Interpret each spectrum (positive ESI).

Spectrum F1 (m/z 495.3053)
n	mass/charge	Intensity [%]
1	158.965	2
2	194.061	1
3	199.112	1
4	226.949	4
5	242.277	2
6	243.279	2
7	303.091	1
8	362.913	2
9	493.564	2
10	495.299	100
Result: Best ion formula, uncertain: C29H45NaO3P+. This ion alone may not settle the call. Observed at 10.2 min.

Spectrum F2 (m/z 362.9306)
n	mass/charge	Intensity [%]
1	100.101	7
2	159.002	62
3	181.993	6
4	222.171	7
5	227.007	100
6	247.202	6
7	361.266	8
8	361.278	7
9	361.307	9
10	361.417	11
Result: Reads as inorganic or metal-containing ion. This scan alone may not settle the call. Observed at 11.1 min.

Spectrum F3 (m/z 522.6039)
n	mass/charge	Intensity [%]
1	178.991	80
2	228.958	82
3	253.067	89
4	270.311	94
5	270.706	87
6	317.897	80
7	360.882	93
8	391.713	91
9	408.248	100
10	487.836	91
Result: Best ion formula, uncertain: C36H76N+. This scan alone may not settle the call. Observed at 9.2 min.

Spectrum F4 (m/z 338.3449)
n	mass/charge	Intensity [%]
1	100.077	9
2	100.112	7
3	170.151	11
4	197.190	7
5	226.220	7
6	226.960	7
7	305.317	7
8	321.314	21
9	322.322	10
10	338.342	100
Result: The ion is C22H44NO+. This scan alone may not settle the call. Observed at 10.3 min.

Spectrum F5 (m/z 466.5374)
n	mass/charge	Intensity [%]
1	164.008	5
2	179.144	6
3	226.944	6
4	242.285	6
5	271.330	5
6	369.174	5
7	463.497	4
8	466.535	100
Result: Best ion formula, uncertain: C32H68N+. This scan alone may not settle the call. Observed at 10.5 min.

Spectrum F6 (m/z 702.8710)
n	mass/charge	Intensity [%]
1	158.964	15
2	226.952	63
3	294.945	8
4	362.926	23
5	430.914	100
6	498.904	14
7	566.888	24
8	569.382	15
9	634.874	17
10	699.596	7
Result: Reads as salt cluster ion (C10H6O16F6Na9+). This scan alone may not settle the call. Observed at 10.7 min.

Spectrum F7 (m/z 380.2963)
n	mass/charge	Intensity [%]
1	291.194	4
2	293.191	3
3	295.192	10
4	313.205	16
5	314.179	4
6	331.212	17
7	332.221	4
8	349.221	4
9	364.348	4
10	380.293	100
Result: Best ion formula, uncertain: C24H39NNaO+. This ion alone may not settle the call. Observed at 8.9 min.

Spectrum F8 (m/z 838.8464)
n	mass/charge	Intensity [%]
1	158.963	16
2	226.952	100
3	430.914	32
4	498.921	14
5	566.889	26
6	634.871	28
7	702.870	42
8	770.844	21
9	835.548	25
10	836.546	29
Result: Reads as salt cluster ion (C12H8O20F6Na11+). This scan alone may not settle the call. Observed at 11.1 min.

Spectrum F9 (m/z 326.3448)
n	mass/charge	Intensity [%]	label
1	102.093	4
2	111.081	3	C7H11O+
3	114.091	3	C6H12NO+
4	214.214	3	C13H28NO+
5	251.120	3
6	256.262	35	C16H34NO+ (loss of C5H10)
7	257.263	4
8	258.270	3
9	284.297	3	C18H38NO+ (loss of C3H6)
10	326.340	100	C21H44NO+ (precursor)
Result: Likely formula C21H43NO ([M+H]+, ion C21H44NO+). Class: Fatty Acyls. Observed at 9.8 min.
Chance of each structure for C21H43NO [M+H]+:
amylamine-C16:0, CCCCCCCCCCCCCCCC(=O)NCCCCC: 0.16
N-(3-methylbutyl)hexadecanamide, CCCCCCCCCCCCCCCC(=O)NCCC(C)C: 0.10
CCCCCCCCCCCCCCCC(=O)NCC(C)CC (in silico): 0.06
something else: 0.68

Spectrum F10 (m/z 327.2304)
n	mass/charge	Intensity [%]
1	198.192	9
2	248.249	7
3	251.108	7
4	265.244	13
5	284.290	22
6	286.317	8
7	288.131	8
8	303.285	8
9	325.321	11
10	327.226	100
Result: The ion is C20H32NaO2+. This ion alone may not settle the call. Observed at 9.1 min.

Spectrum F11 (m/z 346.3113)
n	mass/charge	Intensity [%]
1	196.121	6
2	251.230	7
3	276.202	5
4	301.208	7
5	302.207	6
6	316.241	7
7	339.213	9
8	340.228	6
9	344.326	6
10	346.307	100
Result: Best ion formula, uncertain: C23H40NO+. This scan alone may not settle the call. Observed at 9.1 min.

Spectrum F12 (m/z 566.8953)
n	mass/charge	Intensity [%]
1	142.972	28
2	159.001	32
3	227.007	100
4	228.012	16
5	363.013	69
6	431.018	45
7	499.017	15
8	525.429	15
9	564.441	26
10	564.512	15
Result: Reads as inorganic or metal-containing ion. This scan alone may not settle the call. Observed at 11.1 min.

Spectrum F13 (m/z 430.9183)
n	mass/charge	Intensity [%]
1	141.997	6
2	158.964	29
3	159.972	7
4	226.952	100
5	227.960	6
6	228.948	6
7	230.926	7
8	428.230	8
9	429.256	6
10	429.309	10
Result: Reads as inorganic or metal-containing ion. Observed at 11.3 min.

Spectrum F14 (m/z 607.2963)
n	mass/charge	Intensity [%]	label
1	327.222	3
2	447.214	4
3	460.223	3
4	461.231	3
5	519.243	3	C32H31N4O3+ (loss of C4H8O2)
6	533.253	24	C33H33N4O3+ (loss of C3H6O2)
7	534.256	11
8	535.266	17	C33H35N4O3+ (loss of C3H4O2)
9	536.270	10
10	607.289	100	C36H39N4O5+ (precursor)
Result: Best ion formula, uncertain: C36H39N4O5+. This ion alone may not settle the call. Observed at 9.1 min.

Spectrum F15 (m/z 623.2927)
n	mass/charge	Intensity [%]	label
1	226.951	4
2	517.217	4	C33H29N2O4+
3	535.263	5	C34H35N2O4+ (loss of C2H4N2O2)
4	536.265	4
5	545.253	14	C34H33N4O3+ (loss of C2H6O3)
6	546.251	7
7	564.267	5
8	602.587	5
9	614.259	4
10	623.286	100	C36H39N4O6+ (precursor)
Result: Best ion formula, uncertain: C36H39N4O6+. This scan alone may not settle the call. Observed at 9.4 min.

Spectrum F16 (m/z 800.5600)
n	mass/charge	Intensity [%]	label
1	91.054	8	C7H7+
2	108.964	9
3	214.170	9
4	273.191	9
5	314.295	8
6	385.233	8	C24H33O4+
7	493.206	8
8	556.307	9	C28H46NO10+
9	624.519	39	C37H70NO6+
10	800.549	100	C43H78NO12+ (precursor)
Result: Best ion formula, uncertain: C43H78NO12+. This ion alone may not settle the call. Observed at 9.7 min.

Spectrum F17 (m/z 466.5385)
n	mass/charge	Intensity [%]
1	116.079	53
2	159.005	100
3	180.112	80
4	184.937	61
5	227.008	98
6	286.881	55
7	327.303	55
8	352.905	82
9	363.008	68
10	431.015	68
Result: Best ion formula, uncertain: C32H68N+. This scan alone may not settle the call. Some main peaks are unassigned, so the spectrum may be mixed. Observed at 11.5 min.

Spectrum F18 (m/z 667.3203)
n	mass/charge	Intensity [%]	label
1	421.234	8
2	422.242	11	C25H32N3O3+
3	466.240	8	C31H32NO3+
4	503.244	12
5	522.297	10
6	549.286	26
7	550.288	9
8	566.286	20
9	567.293	9	C34H39N4O4+
10	667.313	100	C38H43N4O7+ (precursor)
Result: Likely formula C38H42N4O7 ([M+H]+, ion C38H43N4O7+). Observed at 10.0 min.
Chance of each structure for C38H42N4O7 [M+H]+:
C=Cc1c(C)c2cc3nc(c4c5nc(cc6[nH]c(cc1[nH]2)c(C)c6CC)C(C)=C5C(=O)OC4(O)C(=O)OCC)C(CCC(=O)OCC)C3C: 0.44
COC(=O)CCC1=C(C)C2=NC1=CC1=NC(=Cc3[nH]c(c(=C(C)O)c3C)=CC3=NC(=C2)C(CCC(=O)OC)=C3C)C(C)=C1CCC(=O)OC: 0.06
CCOC(=O)CC(O)=c1c(C)c2[nH]c1=CC1=NC(=CC3=NC(=CC4=NC(=C2)C(C)=C4CCC(=O)OC)C(CCC(=O)OC)=C3C)C(C)=C1C: 0.04
something else: 0.46

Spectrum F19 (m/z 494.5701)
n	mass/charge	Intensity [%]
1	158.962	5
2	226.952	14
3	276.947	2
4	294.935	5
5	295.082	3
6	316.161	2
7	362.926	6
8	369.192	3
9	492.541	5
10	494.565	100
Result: Best ion formula, uncertain: C34H72N+. This scan alone may not settle the call. Observed at 10.5 min.

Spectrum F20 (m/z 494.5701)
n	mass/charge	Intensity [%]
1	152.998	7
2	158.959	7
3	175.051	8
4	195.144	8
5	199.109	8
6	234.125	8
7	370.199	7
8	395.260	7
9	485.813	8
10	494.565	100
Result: Best ion formula, uncertain: C34H72N+. This scan alone may not settle the call. Observed at 9.1 min.

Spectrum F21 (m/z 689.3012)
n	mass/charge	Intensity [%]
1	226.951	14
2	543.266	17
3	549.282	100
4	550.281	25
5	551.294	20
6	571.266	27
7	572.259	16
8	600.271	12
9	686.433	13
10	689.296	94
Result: Likely formula C38H42N4O7 ([M+Na]+, ion C38H42N4NaO7+). This ion alone may not settle the call. Observed at 10.0 min.

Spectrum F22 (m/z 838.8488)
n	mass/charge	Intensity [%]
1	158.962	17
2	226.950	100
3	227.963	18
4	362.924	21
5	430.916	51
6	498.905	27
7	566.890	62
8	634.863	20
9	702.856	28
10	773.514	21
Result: Reads as salt cluster ion (C12H8O20F6Na11+). This scan alone may not settle the call. Observed at 11.4 min.

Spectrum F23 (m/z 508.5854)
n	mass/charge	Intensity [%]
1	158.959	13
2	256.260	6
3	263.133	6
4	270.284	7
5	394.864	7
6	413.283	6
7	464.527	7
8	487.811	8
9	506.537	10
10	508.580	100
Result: Best ion formula, uncertain: C35H74N+. This scan alone may not settle the call. Observed at 11.4 min.

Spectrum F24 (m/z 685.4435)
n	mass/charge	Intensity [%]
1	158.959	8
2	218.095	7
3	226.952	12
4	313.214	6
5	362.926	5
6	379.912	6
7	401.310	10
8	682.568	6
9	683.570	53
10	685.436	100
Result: Best ion formula, uncertain: C42H63NaO4P+. This ion alone may not settle the call. Observed at 11.0 min.

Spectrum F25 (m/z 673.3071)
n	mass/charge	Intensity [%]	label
1	226.948	8
2	500.212	5
3	599.258	12
4	600.270	19	C37H39NNaO5+ (loss of CH3N3O)
5	601.279	12
6	627.252	7	C36H36N4NaO5+ (loss of C2H6O)
7	628.263	8
8	655.292	4	C38H40N4NaO5+ (loss of H2O)
9	656.292	4
10	673.301	100	C38H42N4NaO6+ (precursor)
Result: Best ion formula, uncertain: C38H42N4NaO6+. This scan alone may not settle the call. Observed at 10.1 min.

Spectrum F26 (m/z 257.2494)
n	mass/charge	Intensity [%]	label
1	91.051	5
2	103.076	9	C5H11O2+
3	139.116	5
4	173.155	5	C10H21O2+ (loss of C6H12)
5	187.169	8	C11H23O2+ (loss of C5H10)
6	209.181	5
7	229.216	100	C14H29O2+ (loss of C2H4)
8	230.218	22
9	247.222	29
10	257.249	21	C16H33O2+ (precursor)
Result: Tentatively Ethyl myristate, CCCCCCCCCCCCCC(=O)OCC or a related isomer (C16H32O2, [M+H]+). Class: Fatty Acyls. Observed at 9.9 min.
Chance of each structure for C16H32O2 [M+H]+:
Ethyl myristate, CCCCCCCCCCCCCC(=O)OCC: 0.66
something else: 0.34

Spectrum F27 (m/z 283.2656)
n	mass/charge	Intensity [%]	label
1	109.104	18
2	135.116	14	C10H15+
3	163.145	23
4	167.142	16	C11H19O+
5	181.155	26
6	219.209	97	C16H27+ (loss of C2H8O2)
7	220.213	27
8	237.219	100	C16H29O+ (loss of C2H6O)
9	238.221	24
10	283.262	59	C18H35O2+ (precursor)
Result: Likely formula C18H34O2 ([M+H]+, ion C18H35O2+). Class: Fatty Acyls. Observed at 10.1 min.

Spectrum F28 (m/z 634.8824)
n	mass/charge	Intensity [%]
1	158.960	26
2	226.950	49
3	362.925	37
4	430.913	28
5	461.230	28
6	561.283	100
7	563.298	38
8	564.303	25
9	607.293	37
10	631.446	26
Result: Reads as inorganic or metal-containing ion. This scan alone may not settle the call. Observed at 10.4 min.

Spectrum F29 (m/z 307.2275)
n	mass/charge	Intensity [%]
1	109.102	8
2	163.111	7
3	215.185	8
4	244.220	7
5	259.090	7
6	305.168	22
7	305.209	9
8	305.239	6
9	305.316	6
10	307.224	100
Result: Best ion formula, uncertain: C19H31O3+. This scan alone may not settle the call. Observed at 10.2 min.

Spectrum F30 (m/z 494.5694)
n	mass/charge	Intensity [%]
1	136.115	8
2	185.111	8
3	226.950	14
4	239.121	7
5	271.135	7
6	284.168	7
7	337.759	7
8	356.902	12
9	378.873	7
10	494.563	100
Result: Best ion formula, uncertain: C34H72N+. This scan alone may not settle the call. Observed at 9.7 min.

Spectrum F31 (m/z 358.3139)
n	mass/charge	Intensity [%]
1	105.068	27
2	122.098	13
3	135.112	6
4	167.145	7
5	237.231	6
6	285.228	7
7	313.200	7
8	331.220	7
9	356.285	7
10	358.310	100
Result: Best ion formula, uncertain: C24H40NO+. This scan alone may not settle the call. Observed at 8.9 min.

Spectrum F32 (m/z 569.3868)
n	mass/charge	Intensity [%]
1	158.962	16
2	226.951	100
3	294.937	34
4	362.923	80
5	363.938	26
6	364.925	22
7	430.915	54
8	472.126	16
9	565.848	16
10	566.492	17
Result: Best ion formula, uncertain: C33H54NaO6+. This ion alone may not settle the call. Some main peaks are unassigned, so the spectrum may be mixed. Observed at 10.5 min.

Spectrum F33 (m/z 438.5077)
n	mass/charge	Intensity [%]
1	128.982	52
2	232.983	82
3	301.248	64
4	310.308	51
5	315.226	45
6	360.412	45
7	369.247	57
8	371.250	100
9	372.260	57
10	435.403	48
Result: Best ion formula, uncertain: C30H64N+. This scan alone may not settle the call. Some main peaks are unassigned, so the spectrum may be mixed. Observed at 11.3 min.

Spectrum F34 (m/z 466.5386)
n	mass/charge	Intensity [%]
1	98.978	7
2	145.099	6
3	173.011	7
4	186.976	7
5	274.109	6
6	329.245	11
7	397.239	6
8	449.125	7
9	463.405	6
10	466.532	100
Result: Best ion formula, uncertain: C32H68N+. This scan alone may not settle the call. Observed at 9.9 min.

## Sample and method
Species: Cyanobacteria
Instrument: maXis
Study design: A library of chromatographic fractions from cyanobacteria collections was profiled by LC-MS/MS for molecular networking and natural product discovery. Runs are plate-well fractions plus DMSO and solvent blanks; no treatment comparison is designed.
Preparation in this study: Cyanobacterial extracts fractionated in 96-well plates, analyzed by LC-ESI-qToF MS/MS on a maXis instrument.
Method: LC-ESI-qToF MS/MS, maXis
Study: Cyanobacteria
MassIVE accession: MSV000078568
